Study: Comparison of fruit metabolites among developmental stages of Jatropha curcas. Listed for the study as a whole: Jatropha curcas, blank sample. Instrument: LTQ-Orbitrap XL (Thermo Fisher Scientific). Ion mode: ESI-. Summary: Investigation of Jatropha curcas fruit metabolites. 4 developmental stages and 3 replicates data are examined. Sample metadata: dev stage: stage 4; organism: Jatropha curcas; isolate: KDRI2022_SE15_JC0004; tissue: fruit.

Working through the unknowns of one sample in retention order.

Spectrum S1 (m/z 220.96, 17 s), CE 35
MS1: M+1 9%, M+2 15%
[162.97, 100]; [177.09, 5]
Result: Ion formula C8H5Cl2O3-; adduct and structure open. What was isolated is the M+2 isotope of that ion.

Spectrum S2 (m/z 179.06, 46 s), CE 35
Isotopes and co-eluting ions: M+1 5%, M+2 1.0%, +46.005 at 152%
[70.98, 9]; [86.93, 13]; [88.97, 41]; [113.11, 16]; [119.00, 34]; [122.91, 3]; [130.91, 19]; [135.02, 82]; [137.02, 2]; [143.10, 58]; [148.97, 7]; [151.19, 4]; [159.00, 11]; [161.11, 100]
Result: Tentative composition C6H11O6-. Another ion of the same compound would help confirm this.

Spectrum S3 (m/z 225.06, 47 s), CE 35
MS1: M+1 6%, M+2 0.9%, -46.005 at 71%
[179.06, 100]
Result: Tentative composition C7H13O8-. A better scan would help confirm this.

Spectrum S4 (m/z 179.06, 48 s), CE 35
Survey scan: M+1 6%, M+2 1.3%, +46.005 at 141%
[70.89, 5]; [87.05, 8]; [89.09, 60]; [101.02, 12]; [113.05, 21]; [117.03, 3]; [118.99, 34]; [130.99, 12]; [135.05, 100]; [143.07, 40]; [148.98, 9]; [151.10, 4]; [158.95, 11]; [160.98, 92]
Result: Tentative composition C6H11O6-. Another ion of the same compound would help confirm this.

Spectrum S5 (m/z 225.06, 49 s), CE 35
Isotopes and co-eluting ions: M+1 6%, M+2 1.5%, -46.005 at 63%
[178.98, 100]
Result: Tentative composition C7H13O8-. A better scan would help confirm this.

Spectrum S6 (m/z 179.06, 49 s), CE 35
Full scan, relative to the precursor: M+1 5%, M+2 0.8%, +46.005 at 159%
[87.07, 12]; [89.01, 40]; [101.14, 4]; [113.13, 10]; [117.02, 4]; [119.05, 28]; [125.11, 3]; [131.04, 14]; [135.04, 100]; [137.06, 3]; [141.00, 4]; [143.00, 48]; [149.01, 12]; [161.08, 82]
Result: Tentative composition C6H11O6-. Another ion of the same compound would help confirm this.

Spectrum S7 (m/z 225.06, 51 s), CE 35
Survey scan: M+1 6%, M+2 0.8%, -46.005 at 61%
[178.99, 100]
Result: Tentative composition C7H13O8-. A better scan would help confirm this.

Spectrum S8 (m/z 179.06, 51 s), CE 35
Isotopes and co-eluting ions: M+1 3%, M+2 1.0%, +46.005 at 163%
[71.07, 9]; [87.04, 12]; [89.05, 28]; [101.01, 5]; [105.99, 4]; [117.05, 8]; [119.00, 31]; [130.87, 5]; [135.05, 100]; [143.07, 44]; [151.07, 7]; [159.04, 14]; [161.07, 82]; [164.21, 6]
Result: Tentative composition C6H11O6-. Another ion of the same compound would help confirm this.

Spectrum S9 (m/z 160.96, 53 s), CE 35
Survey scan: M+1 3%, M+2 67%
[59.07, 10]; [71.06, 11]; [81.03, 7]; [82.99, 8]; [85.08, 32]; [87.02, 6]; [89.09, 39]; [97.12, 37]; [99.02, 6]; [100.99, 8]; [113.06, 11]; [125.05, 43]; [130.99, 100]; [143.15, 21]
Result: Tentative composition C6H3Cl2O-. May be an in-source fragment.

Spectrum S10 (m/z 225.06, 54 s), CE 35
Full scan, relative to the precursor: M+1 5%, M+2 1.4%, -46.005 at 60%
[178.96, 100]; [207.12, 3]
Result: Tentative composition C7H13O8-. A better scan would help confirm this.

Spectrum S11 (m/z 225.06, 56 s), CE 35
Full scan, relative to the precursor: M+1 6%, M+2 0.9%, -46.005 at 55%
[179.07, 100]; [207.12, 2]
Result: Tentative composition C7H13O8-. A better scan would help confirm this.

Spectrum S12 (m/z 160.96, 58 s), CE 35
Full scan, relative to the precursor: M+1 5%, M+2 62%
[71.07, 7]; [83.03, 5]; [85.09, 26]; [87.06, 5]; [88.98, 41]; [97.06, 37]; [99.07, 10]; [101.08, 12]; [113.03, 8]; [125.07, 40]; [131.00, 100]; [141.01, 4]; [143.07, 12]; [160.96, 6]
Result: Tentative composition C6H3Cl2O-. May be an in-source fragment.

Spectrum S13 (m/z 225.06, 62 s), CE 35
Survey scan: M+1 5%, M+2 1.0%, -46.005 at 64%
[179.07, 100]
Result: Tentative composition C7H13O8-. A better scan would help confirm this.

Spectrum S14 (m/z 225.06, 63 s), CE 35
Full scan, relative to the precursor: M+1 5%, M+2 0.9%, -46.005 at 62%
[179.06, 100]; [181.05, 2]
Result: Tentative composition C7H13O8-. (p = 0.78)

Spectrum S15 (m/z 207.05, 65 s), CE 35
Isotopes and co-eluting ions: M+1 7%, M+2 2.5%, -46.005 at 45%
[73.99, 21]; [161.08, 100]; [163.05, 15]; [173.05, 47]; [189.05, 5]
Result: Tentative composition C7H11O7-. Another ion of the same compound would help confirm this.

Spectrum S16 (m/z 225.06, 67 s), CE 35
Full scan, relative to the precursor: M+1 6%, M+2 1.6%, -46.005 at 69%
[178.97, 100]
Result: Tentative composition C7H13O8-. A better scan would help confirm this.

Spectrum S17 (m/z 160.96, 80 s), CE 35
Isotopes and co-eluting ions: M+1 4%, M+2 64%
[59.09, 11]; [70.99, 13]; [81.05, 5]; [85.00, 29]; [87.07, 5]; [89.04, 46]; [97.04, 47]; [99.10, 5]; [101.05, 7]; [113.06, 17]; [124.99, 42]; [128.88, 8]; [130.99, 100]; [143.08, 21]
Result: Tentative composition C6H3Cl2O-. A better scan would help confirm this.

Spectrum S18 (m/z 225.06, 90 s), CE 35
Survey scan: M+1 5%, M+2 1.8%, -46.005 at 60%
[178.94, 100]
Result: Tentative composition C7H13O8-. A better scan would help confirm this.

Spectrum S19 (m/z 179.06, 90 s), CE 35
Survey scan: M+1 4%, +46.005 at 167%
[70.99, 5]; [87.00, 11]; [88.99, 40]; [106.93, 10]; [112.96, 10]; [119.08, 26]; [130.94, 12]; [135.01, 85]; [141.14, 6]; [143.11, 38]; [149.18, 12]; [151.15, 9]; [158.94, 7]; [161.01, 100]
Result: Tentative composition C6H11O6-. Another ion of the same compound would help confirm this.

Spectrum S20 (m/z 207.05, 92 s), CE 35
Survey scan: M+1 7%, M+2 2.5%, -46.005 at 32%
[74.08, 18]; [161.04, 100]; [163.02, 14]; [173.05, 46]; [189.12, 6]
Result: Tentative composition C7H11O7-. Another ion of the same compound would help confirm this.

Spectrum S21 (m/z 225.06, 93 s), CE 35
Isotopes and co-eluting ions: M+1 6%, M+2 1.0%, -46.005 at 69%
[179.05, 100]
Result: Tentative composition C7H13O8-. A better scan would help confirm this.

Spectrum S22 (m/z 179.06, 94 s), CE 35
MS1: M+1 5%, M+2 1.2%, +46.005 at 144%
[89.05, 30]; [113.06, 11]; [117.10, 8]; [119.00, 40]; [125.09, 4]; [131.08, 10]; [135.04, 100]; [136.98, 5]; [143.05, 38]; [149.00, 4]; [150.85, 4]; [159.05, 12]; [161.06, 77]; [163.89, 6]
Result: Tentative composition C6H11O6-. Another ion of the same compound would help confirm this.

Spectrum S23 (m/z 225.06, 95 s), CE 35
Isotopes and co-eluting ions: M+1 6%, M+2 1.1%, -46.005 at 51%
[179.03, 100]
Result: Tentative composition C7H13O8-. A better scan would help confirm this.

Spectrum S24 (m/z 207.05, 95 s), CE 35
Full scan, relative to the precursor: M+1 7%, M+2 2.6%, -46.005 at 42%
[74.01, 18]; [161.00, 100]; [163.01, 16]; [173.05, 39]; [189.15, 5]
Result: Tentative composition C7H11O7-. Another ion of the same compound would help confirm this.

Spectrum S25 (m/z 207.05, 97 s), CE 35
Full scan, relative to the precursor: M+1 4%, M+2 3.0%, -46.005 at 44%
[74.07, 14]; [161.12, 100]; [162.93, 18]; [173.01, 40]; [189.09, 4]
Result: Tentative composition C7H11O7-. Another ion of the same compound would help confirm this.

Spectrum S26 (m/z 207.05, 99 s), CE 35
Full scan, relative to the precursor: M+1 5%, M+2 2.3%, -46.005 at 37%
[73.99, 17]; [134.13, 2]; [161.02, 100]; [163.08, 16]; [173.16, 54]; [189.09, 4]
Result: Tentative composition C7H11O7-. Another ion of the same compound would help confirm this.

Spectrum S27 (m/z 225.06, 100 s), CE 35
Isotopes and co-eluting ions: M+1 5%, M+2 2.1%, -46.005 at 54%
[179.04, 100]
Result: Tentative composition C7H13O8-. A better scan would help confirm this.

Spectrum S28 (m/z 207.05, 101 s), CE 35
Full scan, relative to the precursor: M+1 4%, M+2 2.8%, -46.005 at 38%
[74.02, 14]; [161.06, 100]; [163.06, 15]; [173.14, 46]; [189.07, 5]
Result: Tentative composition C7H11O7-. Another ion of the same compound would help confirm this.

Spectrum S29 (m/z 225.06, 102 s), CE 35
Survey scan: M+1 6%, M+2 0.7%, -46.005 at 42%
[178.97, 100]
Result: Tentative composition C7H13O8-. A better scan would help confirm this.
